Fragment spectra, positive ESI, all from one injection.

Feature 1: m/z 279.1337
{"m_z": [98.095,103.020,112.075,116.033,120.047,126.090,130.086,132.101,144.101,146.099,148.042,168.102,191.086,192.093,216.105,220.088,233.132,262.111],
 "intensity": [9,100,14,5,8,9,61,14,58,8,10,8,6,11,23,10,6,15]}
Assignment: Tentative formulas, best first: C11H23N2O4S+ 0.63. Top candidate: [M+H]+ of C11H22N2O4S. If C11H23N2O4S+: assigned ions: 262.111 C11H20NO4S+, 233.132 C10H21N2O2S+, 216.105 C10H18NO2S+, 191.086 C7H15N2O2S+, 168.102 C9H14NO2+, 148.042 C5H10NO2S+, 146.099 C7H16NS+, 144.101 C7H14NO2+, 132.101 C6H14NO2+, 130.086 C6H12NO2+, 126.090 C7H12NO+, 120.047 C4H10NOS+, 116.033 C4H6NO3+, 112.075 C6H10NO+, 103.020 C4H7OS+, 98.095 C6H12N+. Retention time: 3.6 min.

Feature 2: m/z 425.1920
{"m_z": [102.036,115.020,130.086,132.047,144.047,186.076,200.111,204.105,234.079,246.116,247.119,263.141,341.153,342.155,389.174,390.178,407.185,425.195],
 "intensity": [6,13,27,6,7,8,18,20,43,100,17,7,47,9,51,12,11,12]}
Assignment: Tentative formulas, best first: C17H33N2O8S+ 0.10. Losses from the precursor: H2O to 407.185, 2 H2O to 389.174. Retention time: 3.9 min.

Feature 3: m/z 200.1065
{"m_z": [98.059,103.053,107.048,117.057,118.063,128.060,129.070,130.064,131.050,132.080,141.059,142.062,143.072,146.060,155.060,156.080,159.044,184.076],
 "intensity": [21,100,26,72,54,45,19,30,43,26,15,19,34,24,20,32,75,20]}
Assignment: Ion formula probably C13H14NO+. Retention time: 3.8 min.
Annotated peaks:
- 98.059 C5H8NO+ (loss of C8H6)
- 103.053 C8H7+ (loss of C5H7NO)
- 107.048 C7H7O+ (loss of C6H7N)
- 118.063 C8H8N+ (loss of C5H6O)
- 129.070 C10H9+ (loss of C3H5NO)
- 130.064 C9H8N+ (loss of C4H6O)
- 131.050 C9H7O+ (loss of C4H7N)
- 132.080 C9H10N+ (loss of C4H4O)
- 146.060 C9H8NO+ (loss of C4H6)
- 156.080 C11H10N+ (loss of C2H4O)
- 184.076 C12H10NO+ (loss of CH4)

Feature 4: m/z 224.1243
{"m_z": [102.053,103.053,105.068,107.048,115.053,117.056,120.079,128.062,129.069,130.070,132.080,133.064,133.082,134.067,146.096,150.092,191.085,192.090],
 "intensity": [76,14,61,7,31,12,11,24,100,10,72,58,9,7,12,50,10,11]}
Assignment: Ion formula probably C12H18NO3+. A better scan would help confirm this. Retention time: 3.8 min.
Annotated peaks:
- 102.053 C4H8NO2+ (loss of C8H10O)
- 103.053 C8H7+ (loss of C4H11NO3)
- 105.068 C8H9+ (loss of C4H9NO3)
- 107.048 C7H7O+ (loss of C5H11NO2)
- 115.053 C9H7+ (loss of C3H11NO3)
- 120.079 C8H10N+ (loss of C4H8O3)
- 129.069 C10H9+ (loss of C2H9NO3)
- 132.080 C9H10N+ (loss of C3H8O3)
- 133.064 C9H9O+ (loss of C3H9NO2)
- 146.096 C10H12N+ (loss of C2H6O3)
- 150.092 C9H12NO+ (loss of C3H6O2)

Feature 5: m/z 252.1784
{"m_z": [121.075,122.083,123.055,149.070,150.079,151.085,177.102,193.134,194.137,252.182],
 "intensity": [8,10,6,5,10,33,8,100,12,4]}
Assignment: No confident match or formula. Retention time: 3.6 min.

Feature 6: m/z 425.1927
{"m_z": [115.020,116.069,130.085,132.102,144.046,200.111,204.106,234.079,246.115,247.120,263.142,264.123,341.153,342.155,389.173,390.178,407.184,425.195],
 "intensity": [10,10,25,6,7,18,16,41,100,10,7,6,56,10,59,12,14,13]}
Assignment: Losses from the precursor: H2O to 407.184, 2 H2O to 389.173. By mass alone: 116.069 C5H10NO2+. Retention time: 3.8 min.

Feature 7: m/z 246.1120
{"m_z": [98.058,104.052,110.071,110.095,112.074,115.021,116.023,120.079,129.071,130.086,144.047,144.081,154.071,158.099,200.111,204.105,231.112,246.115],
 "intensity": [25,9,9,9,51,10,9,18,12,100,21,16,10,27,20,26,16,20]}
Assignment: Ion formula C14H16NO3+; adduct and structure open. A better scan would help confirm this. Retention time: 3.5 min.
Annotated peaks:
- 98.058 C5H8NO+ (loss of C9H8O2)
- 110.095 C7H12N+ (loss of C7H4O3)
- 112.074 C6H10NO+ (loss of C8H6O2)
- 120.079 C8H10N+ (loss of C6H6O3)
- 129.071 C10H9+ (loss of C4H7NO3)
- 130.086 C6H12NO2+ (loss of C8H4O)
- 144.081 C10H10N+ (loss of C4H6O3)

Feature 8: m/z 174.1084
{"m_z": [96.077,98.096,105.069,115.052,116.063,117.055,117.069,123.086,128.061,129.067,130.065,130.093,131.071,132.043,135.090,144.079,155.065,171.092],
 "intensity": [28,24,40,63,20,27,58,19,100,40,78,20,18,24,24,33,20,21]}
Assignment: Unknown. Retention time: 3.6 min.

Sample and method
Species: Photorhabdus or Xenorhabdus
Instrument: impact
Preparation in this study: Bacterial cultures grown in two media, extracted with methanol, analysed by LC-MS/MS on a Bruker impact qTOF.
Sample: method: Bruker impact qTOF LC-MS/MS; material: bacterial culture extract; extract: methanol
Data set: PhotoXeno Thai screen
